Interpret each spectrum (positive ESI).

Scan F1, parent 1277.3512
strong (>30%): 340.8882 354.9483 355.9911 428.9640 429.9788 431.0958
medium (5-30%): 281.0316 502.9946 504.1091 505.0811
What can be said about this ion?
Likely siloxane background ion. This scan alone may not settle the call. Confidence 0.93. Elutes at 1562 s.

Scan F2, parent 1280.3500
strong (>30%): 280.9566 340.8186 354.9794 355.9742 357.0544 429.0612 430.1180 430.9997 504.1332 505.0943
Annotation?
Likely siloxane background ion. This scan alone may not settle the call. Confidence 0.93. Elutes at 1563 s.

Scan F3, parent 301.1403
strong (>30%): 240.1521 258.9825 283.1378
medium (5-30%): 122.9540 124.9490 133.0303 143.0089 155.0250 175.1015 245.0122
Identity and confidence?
Best ion formula, uncertain: C16H22NaO4+. This scan alone may not settle the call. Elutes at 1569 s.

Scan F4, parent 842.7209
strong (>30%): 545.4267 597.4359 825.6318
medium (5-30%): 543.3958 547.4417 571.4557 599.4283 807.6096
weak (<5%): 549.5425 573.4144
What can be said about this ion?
The ion is C53H96NO6+. This scan alone may not settle the call. Some main peaks are unassigned, so the spectrum may be mixed. Elutes at 1571 s.

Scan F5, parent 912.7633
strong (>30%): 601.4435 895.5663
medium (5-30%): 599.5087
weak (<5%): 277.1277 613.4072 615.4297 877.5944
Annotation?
Best ion formula, uncertain: C57H102NO7+. This scan alone may not settle the call. Elutes at 1573 s.

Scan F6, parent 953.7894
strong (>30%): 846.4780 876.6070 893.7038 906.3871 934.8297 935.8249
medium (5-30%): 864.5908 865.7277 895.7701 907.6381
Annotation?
Best ion formula, uncertain: C59H105N2O7+. This ion alone may not settle the call. Elutes at 1577 s.

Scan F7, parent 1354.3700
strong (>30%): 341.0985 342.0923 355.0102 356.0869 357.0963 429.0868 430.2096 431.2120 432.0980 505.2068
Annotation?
Likely siloxane background ion. This scan alone may not settle the call. Confidence 0.93. Elutes at 1581 s.

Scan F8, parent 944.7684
strong (>30%): 599.5035 [C39H67O4+] 623.5120 [C37H69NO6+•] 647.5071 927.7656 [C61H101NO5+•]
medium (5-30%): 337.2964 597.5253 [C40H69O3+] 625.5258 649.4610 909.7301 [C61H97O5+ (H2O + NH3 lost)] 927.0565
What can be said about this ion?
The ion is C61H102NO6+. Likely class: Glycerolipids. This scan alone may not settle the call. Confidence 0.98. Elutes at 1583 s.

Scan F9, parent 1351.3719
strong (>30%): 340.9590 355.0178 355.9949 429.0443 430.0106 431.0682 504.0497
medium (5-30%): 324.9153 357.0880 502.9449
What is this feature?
Likely siloxane background ion. This scan alone may not settle the call. Confidence 0.93. Elutes at 1588 s.

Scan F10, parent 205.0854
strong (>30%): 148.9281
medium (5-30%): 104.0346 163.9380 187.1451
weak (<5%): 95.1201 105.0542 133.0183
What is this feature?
Best ion formula, uncertain: C12H13O3+. This scan alone may not settle the call. Some main peaks are unassigned, so the spectrum may be mixed. Elutes at 1590 s.

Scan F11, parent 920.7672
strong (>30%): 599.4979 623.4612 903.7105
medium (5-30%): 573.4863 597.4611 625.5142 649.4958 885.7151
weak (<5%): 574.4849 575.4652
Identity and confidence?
Best ion formula, uncertain: C59H102NO6+. Some main peaks are unassigned, so the spectrum may be mixed. Elutes at 1591 s.

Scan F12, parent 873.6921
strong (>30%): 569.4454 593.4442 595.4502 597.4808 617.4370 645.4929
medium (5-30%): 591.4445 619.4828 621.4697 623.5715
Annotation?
The ion is C55H94NaO6+. This scan alone may not settle the call. Elutes at 1591 s.

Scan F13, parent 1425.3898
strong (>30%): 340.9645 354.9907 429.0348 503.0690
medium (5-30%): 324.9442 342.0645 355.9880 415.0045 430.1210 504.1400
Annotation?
Likely siloxane background ion. This scan alone may not settle the call. Confidence 0.93. Elutes at 1596 s.

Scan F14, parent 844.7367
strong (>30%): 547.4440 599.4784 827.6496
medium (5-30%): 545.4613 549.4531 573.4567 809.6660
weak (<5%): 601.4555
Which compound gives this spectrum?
Best ion formula, uncertain: C53H98NO6+. Some main peaks are unassigned, so the spectrum may be mixed. Elutes at 1598 s.

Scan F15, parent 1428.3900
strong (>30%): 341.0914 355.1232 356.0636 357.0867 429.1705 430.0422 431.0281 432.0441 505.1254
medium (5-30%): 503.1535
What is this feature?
Likely siloxane background ion. This scan alone may not settle the call. Confidence 0.93. Elutes at 1599 s.

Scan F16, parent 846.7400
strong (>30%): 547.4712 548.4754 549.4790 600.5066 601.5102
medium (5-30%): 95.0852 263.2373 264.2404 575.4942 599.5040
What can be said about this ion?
Fragments with one fitting formula: 95.0852 C7H11+. Formula: undetermined. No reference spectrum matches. Elutes at 1600 s.

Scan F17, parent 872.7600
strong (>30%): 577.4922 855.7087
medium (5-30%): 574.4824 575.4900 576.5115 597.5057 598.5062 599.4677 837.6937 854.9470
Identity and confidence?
The ion is C55H100NO6+. The selected precursor is its M+2 isotope peak. Elutes at 1612 s.

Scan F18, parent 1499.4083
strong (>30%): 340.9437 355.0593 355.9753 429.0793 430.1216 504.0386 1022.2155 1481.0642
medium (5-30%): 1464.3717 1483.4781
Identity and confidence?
Likely siloxane background ion. This scan alone may not settle the call. Confidence 0.93. Elutes at 1612 s.

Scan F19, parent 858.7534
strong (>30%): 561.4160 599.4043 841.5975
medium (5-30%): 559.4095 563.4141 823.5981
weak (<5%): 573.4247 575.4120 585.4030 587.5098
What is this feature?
The ion is C54H100NO6+. This scan alone may not settle the call. Some main peaks are unassigned, so the spectrum may be mixed. Elutes at 1616 s.

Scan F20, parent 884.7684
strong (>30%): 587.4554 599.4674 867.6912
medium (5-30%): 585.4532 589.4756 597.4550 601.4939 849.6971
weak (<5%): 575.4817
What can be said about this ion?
Best ion formula, uncertain: C56H102NO6+. Elutes at 1620 s.

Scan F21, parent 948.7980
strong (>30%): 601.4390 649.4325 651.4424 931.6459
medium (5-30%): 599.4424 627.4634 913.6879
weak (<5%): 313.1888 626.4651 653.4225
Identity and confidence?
The ion is C61H106NO6+. This scan alone may not settle the call. Some main peaks are unassigned, so the spectrum may be mixed. Elutes at 1622 s.

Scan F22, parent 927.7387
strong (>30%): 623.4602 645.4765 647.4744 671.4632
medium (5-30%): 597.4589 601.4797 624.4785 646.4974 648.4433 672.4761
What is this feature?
The ion is C59H100NaO6+. This scan alone may not settle the call. Elutes at 1623 s.

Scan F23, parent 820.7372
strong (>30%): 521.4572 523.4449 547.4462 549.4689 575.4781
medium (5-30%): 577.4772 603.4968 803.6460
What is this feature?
Likely formula C51H94O6 ([M+NH4]+, ion C51H98NO6+). Some main peaks are unassigned, so the spectrum may be mixed. Elutes at 1624 s.

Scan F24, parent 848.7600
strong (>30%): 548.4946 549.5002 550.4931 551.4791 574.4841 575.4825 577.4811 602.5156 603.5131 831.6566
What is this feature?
Best ion formula, uncertain: C53H100NO6+. The selected precursor is its M+2 isotope peak. Elutes at 1628 s.

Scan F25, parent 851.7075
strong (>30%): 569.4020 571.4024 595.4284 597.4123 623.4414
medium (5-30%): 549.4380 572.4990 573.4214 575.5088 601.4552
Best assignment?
The ion is C53H96NaO6+. This scan alone may not settle the call. Elutes at 1629 s.

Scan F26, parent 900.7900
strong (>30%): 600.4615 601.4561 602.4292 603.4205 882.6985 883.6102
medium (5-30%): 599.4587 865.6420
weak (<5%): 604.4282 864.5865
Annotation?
Best ion formula, uncertain: C57H104NO6+. The selected precursor is its M+2 isotope peak. Elutes at 1630 s.

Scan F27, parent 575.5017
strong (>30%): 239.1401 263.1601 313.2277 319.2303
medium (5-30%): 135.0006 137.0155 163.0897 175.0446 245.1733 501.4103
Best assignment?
The ion is C37H67O4+. This scan alone may not settle the call. Some main peaks are unassigned, so the spectrum may be mixed. Elutes at 1633 s.

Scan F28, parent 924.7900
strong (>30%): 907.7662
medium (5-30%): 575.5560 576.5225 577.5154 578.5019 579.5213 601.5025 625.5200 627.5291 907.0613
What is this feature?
The ion is C59H104NO6+. The selected precursor is its M+2 isotope peak. Elutes at 1637 s.

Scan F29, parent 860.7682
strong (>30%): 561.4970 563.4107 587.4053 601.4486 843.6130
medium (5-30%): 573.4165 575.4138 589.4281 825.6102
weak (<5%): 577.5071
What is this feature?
Best ion formula, uncertain: C54H102NO6+. This scan alone may not settle the call. Some main peaks are unassigned, so the spectrum may be mixed. Elutes at 1641 s.

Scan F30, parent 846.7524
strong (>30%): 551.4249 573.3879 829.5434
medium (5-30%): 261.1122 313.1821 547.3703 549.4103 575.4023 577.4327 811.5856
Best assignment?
Best ion formula, uncertain: C53H100NO6+. This scan alone may not settle the call. Some main peaks are unassigned, so the spectrum may be mixed. Elutes at 1643 s.

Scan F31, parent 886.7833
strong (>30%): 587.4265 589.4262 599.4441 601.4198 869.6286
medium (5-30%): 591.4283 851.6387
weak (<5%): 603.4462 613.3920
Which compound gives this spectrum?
Best ion formula, uncertain: C56H104NO6+. This scan alone may not settle the call. Some main peaks are unassigned, so the spectrum may be mixed. Elutes at 1643 s.

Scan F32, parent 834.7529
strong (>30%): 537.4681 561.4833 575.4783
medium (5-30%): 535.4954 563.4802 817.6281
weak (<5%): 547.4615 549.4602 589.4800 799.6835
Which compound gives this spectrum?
Best ion formula, uncertain: C52H100NO6+. Some main peaks are unassigned, so the spectrum may be mixed. Elutes at 1644 s.

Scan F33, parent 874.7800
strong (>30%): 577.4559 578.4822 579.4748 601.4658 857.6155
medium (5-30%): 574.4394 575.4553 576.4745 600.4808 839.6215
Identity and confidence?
The ion is C55H104NO6+. This scan alone may not settle the call. Some main peaks are unassigned, so the spectrum may be mixed. Elutes at 1645 s.

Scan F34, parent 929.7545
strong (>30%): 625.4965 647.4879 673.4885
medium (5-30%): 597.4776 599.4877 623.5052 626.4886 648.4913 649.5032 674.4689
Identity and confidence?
The ion is C59H102NaO6+. This scan alone may not settle the call. Some main peaks are unassigned, so the spectrum may be mixed. Elutes at 1648 s.

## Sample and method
Organism: Homo sapiens
Acquired on: LTQ Velos ETD
Study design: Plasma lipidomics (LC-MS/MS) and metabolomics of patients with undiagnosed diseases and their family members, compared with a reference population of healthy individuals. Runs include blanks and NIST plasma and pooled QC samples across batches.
Run details: method: LC-MS/MS lipidomics, positive mode; material: blood plasma; clinical group: undiagnosed disease network participant (proband or relative)
Title: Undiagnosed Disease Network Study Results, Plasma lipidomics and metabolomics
